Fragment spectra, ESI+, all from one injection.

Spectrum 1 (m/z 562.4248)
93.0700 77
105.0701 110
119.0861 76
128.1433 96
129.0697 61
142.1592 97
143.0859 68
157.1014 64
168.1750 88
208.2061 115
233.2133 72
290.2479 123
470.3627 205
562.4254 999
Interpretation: Ranked ion formulas (unconfirmed): C30H61NO6P+ (score 0.53, explains 100%); C37H56NO3+ (score 0.31, explains 96%). If right, neutral C30H60NO6P, [M+H]+. If C30H61NO6P+: main product ions: 470.3627 C23H53NO6P+, 290.2479 C19H32NO+, 208.2061 C14H26N+, 168.1750 C11H22N+, 157.1014 C12H13+, 143.0859 C11H11+, 142.1592 C9H20N+, 129.0697 C10H9+, 128.1433 C8H18N+, 119.0861 C9H11+, 105.0701 C8H9+, 93.0700 C7H9+. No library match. It comes off at 17.3 min.

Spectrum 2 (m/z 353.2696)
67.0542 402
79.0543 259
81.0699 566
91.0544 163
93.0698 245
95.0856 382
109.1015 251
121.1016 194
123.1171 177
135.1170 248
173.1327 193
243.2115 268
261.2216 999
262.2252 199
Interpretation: Tentatively the lipid MG 18:3 (C21H36O4, [M+H]+). It comes off at 16.9 min.
Fragment ions: 67.0542 C5H7+; 79.0543 C6H7+; 81.0699 C6H9+; 91.0544 C7H7+; 93.0698 C7H9+; 95.0856 C7H11+; 109.1015 C8H13+; 121.1016 C9H13+; 123.1171 C9H15+; 135.1170 C10H15+; 173.1327 C13H17+ loss of C8H20O4; 243.2115 C18H27+ loss of C3H10O4; 261.2216 C18H29O+ loss of C3H8O3

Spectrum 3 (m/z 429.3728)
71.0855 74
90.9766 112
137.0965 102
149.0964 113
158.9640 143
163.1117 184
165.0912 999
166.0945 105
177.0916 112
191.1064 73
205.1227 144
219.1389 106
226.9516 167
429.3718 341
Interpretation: Tentative composition C29H49O2+. It comes off at 23.5 min.
Chance of each structure for C29H48O2 [M+H]+: Cc1c(C)c2c(c(C)c1O)C=CC(C)(CCCC(C)CCCC(C)CCCC(C)C)O2 0.30; C=C(C)C(CCC(C)CCCC(C)C)CCC1(C)CCc2c(C)c(O)c(C)c(C)c2O1 0.07; something else 0.63
Fragment ions: 71.0855 C5H11+; 137.0965 C9H13O+; 149.0964 C10H13O+; 163.1117 C11H15O+; 165.0912 C10H13O2+; 177.0916 C11H13O2+; 191.1064 C12H15O2+; 205.1227 C13H17O2+; 219.1389 C14H19O2+; 429.3718 C29H49O2+ (precursor)

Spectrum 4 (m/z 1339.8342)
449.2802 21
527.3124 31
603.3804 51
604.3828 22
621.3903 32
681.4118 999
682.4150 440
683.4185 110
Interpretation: The ion is C84H116NaO12+. Much of the strong signal is not assigned to this ion. It comes off at 19.7 min.

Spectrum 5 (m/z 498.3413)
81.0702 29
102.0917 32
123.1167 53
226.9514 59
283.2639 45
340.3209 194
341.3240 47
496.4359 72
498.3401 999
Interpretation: By mass alone: 123.1167 C9H15+, 102.0917 C5H12NO+, 81.0702 C6H9+. No confident formula. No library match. It comes off at 18.6 min.

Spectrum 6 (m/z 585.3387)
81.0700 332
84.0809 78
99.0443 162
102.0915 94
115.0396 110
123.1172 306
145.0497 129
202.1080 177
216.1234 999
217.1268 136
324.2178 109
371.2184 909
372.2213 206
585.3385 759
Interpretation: Tentative composition C29H49N2O10+. It comes off at 12.6 min.
Fragment ions: 81.0700 C6H9+; 84.0809 C5H10N+; 99.0443 C5H7O2+; 102.0915 C5H12NO+; 115.0396 C5H7O3+; 123.1172 C9H15+; 145.0497 C6H9O4+; 202.1080 C9H16NO4+; 216.1234 C10H18NO4+; 324.2178 C18H30NO4+; 371.2184 C18H31N2O6+; 585.3385 C29H49N2O10+ (precursor)

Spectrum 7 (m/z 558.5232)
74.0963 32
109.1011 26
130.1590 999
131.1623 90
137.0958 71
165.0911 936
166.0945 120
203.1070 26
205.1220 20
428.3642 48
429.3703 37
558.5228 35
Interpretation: By mass alone: 130.1590 C8H20N+. Ranked ion formulas (unconfirmed): C37H68NO2+ (score 0.50, explains 80%). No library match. It comes off at 24.2 min.

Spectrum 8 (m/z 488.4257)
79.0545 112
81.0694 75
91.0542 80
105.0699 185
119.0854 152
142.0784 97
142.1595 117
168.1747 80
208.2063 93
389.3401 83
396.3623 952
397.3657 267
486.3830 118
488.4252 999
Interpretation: By mass alone: 168.1747 C11H22N+, 142.1595 C9H20N+, 119.0854 C9H11+, 105.0699 C8H9+, 91.0542 C7H7+, 81.0694 C6H9+, 79.0545 C6H7+. Ranked ion formulas (unconfirmed): C35H54N+ (score 0.39, explains 79%). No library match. It comes off at 20.7 min.

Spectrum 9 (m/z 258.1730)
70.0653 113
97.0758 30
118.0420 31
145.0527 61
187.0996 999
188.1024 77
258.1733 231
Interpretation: By mass alone: 70.0653 C4H8N+. Ranked ion formulas (unconfirmed): C13H25ClN3+ (score 0.09, explains 87%). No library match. It comes off at 12.2 min.

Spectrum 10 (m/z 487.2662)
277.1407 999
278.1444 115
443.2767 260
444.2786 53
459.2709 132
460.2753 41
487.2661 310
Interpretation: Tentative composition C26H40NaO7+. It comes off at 18.0 min.
Chance of each structure for C26H40O7 [M+Na]+: Lasiojasmonate C, CCC=CCC1C(=O)CCC1CC(=O)OCC1C(C)OC(OCC2C(C)OC(=O)C2C)C1C 0.46; something else 0.54
Fragment ions: 277.1407 C14H22NaO4+; 443.2767 C25H40NaO5+ loss of CO2; 459.2709 C25H40NaO6+ loss of CO; 487.2661 C26H40NaO7+ (precursor)

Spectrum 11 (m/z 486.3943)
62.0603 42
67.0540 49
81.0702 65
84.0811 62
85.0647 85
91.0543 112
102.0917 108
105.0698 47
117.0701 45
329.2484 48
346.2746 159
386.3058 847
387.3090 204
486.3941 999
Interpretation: Ion C31H52NO3+, likely [M+H]+ of C31H51NO3; structure open. It comes off at 15.7 min.
Chance of each structure for C31H51NO3 [M+H]+: CCC=CCC=CCC=CCC=CCC=CCCCC(=O)OCCN1C(C)(C)CC(O)CC1(C)C (in silico) 0.19; something else 0.81
Fragment ions: 62.0603 C2H8NO+; 67.0540 C5H7+; 81.0702 C6H9+; 84.0811 C5H10N+; 85.0647 C5H9O+; 91.0543 C7H7+; 102.0917 C5H12NO+; 105.0698 C8H9+; 117.0701 C9H9+; 329.2484 C22H33O2+ loss of C9H19NO; 346.2746 C22H36NO2+ loss of C9H16O; 386.3058 C25H40NO2+ loss of C6H12O; 486.3941 C31H52NO3+ (precursor)

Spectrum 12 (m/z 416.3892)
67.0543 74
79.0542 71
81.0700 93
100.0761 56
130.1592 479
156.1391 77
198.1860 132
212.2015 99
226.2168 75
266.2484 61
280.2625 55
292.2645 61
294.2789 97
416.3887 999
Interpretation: Tentative composition C28H50NO+. It comes off at 21.7 min.
Chance of each structure for C28H49NO [M+H]+: CC(C)CCCC(C)C1CCC2C3C(C)CC4N(C)C(=O)CCC4(C)C3CCC12C 0.19; CCC1CC2NC(=O)CCC2(C)C2CCC3(C)C(C(C)CCCC(C)C)CCC3C12 0.04; something else 0.77
Fragment ions: 67.0543 C5H7+; 79.0542 C6H7+; 81.0700 C6H9+; 100.0761 C5H10NO+; 130.1592 C8H20N+; 156.1391 C9H18NO+; 198.1860 C12H24NO+; 212.2015 C13H26NO+; 226.2168 C14H28NO+ loss of C14H22; 266.2484 C17H32NO+ loss of C11H18; 292.2645 C19H34NO+ loss of C9H16; 294.2789 C19H36NO+ loss of C9H14; 416.3887 C28H50NO+ (precursor)

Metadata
Sample origin: Pseudo-nitzschia multistriata
MS platform: Bruker Daltonics maXis series
This injection: medium: artificial sea water; material: cell pellet endo-metabolites
Dataset: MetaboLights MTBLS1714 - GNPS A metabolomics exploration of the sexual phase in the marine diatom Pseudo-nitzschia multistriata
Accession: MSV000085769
